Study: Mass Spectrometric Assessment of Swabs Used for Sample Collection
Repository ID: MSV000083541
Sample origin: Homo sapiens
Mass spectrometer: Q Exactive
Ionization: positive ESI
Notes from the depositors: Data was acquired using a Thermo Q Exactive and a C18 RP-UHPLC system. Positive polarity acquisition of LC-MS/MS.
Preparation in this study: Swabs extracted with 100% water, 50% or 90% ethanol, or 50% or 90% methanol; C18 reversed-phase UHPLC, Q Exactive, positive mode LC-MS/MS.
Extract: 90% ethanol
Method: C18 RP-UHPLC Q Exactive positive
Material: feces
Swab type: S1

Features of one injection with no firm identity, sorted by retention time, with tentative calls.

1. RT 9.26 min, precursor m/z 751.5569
peak_list = [(57.070,9,"C4H9+"),(71.086,3),(81.070,2),(85.101,2),(89.060,4),(95.086,3),(109.102,2),(171.138,100,"C10H19O2+"),(172.142,5),(199.169,47,"C12H23O2+"),(200.173,2),(227.201,45,"C14H27O2+"),(228.204,3),(255.232,86,"C16H31O2+"),(256.236,7)]
Assignment: Ion formula probably C40H79O12+.
Structure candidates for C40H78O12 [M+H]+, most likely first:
CCCCCCCCCCCCCC(=O)OCCOCCOCCOCCOCCOCCOCCOCCOCCOC(=O)CCCCCCC (in silico): 23%
none of these: 77%

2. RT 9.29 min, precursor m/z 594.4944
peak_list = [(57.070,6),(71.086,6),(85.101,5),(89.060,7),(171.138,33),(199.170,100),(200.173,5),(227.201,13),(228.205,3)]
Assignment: Formula candidates: C32H68NO8+ 0.79. The first would be C32H64O8 as [M+NH4]+. Under C32H68NO8+: peaks explained: 227.201 C14H27O2+, 199.170 C12H23O2+, 171.138 C10H19O2+, 85.101 C6H13+, 71.086 C5H11+, 57.070 C4H9+. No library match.

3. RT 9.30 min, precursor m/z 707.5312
peak_list = [(57.070,10,"C4H9+"),(71.086,6,"C5H11+"),(73.029,3),(81.070,3),(85.101,3),(89.060,4),(95.086,4,"C7H11+"),(171.138,100,"C10H19O2+"),(172.142,4),(199.170,100,"C12H23O2+"),(200.173,4),(227.201,98,"C14H27O2+"),(228.204,7),(255.232,85,"C16H31O2+"),(256.236,4)]
Assignment: Ion formula probably C38H75O11+.
Structure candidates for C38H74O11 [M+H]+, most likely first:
CCCCCCCCCCCCCC(=O)OCCOCCOCCOCCOCCOCCOCCOCCOC(=O)CCCCCCC (in silico): 14%
none of these: 86%

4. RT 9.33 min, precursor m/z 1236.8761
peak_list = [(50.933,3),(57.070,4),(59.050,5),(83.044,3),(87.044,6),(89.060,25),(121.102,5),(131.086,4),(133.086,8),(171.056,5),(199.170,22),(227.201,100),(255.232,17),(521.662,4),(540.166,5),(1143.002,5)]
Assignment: By mass alone: 89.060 C4H9O2+, 87.044 C4H7O2+. Often a marker: 89.060 (polyethylene glycol unit); isomers are possible. No confident formula. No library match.

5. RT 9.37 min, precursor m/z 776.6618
peak_list = [(57.070,2),(59.050,3),(69.070,2),(71.086,2),(81.070,2),(83.086,2),(95.086,2),(255.232,51,"C16H31O2+"),(256.235,3),(283.263,100,"C18H35O2+"),(284.266,8),(311.294,45,"C20H39O2+"),(312.297,4)]
Assignment: Ion formula probably C44H90NO9+.
Structure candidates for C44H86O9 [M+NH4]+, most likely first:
CCCCCCCCCCCCCCCC(=O)OCCOCCOCCOCCOCCOCCOC(=O)CCCCCCCCCCCCCCC: 30%
none of these: 70%

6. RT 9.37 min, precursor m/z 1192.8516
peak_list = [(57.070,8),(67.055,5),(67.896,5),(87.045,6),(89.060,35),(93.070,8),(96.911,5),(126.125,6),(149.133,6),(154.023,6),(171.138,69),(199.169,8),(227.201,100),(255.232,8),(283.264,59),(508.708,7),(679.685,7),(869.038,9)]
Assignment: By mass alone: 171.138 C10H19O2+, 149.133 C11H17+, 93.070 C7H9+, 89.060 C4H9O2+, 87.045 C4H7O2+, 67.055 C5H7+, 57.070 C4H9+. Often a marker: 89.060 (polyethylene glycol unit); isomers are possible. No confident formula. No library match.

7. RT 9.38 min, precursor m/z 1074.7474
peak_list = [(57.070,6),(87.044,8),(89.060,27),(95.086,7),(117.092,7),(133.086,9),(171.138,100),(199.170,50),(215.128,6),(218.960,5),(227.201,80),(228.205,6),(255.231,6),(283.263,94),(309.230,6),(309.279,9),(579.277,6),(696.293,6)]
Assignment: By mass alone: 171.138 C10H19O2+, 117.092 C6H13O2+, 95.086 C7H11+, 89.060 C4H9O2+, 87.044 C4H7O2+, 57.070 C4H9+. Often a marker: 89.060 (polyethylene glycol unit); isomers are possible. No confident formula. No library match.

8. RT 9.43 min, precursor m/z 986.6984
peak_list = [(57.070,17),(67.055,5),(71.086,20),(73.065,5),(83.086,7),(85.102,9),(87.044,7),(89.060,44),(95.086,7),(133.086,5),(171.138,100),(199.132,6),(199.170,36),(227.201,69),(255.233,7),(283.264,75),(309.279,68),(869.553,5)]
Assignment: By mass alone: 171.138 C10H19O2+, 95.086 C7H11+, 89.060 C4H9O2+, 87.044 C4H7O2+, 85.102 C6H13+, 83.086 C6H11+, 73.065 C4H9O+, 71.086 C5H11+, 67.055 C5H7+, 57.070 C4H9+. Often a marker: 89.060 (polyethylene glycol unit); isomers are possible. No confident formula. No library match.

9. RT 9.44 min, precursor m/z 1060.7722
peak_list = [(57.070,3),(89.060,3),(95.086,3),(199.169,15,"C12H23O2+"),(227.201,100,"C14H27O2+"),(228.204,6),(255.232,12,"C16H31O2+")]
Assignment: Likely formula C54H106O18 ([M+NH4]+, ion C54H110NO18+).
Structure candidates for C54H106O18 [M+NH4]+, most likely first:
CCCCCCCCCCCC(=O)OCCOCCOCCOCCOCCOCCOCCOCCOCCOCCOCCOCCOCCOCCOCCOC(=O)CCCCCCCCCCC (in silico): 12%
CCCCCCCCCCCCCC(=O)OCCOCCOCCOCCOCCOCCOCCOCCOCCOCCOCCOCCOCCOCCOCCOC(=O)CCCCCCCCC (in silico): 5%
none of these: 83%

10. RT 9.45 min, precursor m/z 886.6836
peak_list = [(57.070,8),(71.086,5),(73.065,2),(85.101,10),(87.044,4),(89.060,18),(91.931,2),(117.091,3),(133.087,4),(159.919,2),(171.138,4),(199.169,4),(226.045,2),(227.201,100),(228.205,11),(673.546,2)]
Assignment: By mass alone: 89.060 C4H9O2+, 85.101 C6H13+, 57.070 C4H9+. Often a marker: 89.060 (polyethylene glycol unit); isomers are possible. No confident formula. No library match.

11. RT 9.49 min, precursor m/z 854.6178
peak_list = [(57.070,4,"C4H9+"),(71.086,4),(87.044,5,"C4H7O2+"),(89.060,8,"C4H9O2+"),(95.086,5,"C7H11+"),(97.887,4),(159.881,5),(171.138,39,"C10H19O2+"),(199.170,25,"C12H23O2+"),(227.201,100,"C14H27O2+"),(283.263,32,"C18H35O2+"),(285.207,22,"C16H29O4+"),(292.960,5),(329.347,4),(378.774,5),(525.741,5),(578.491,5),(787.083,5)]
Assignment: Ion formula probably C44H88NO14+.
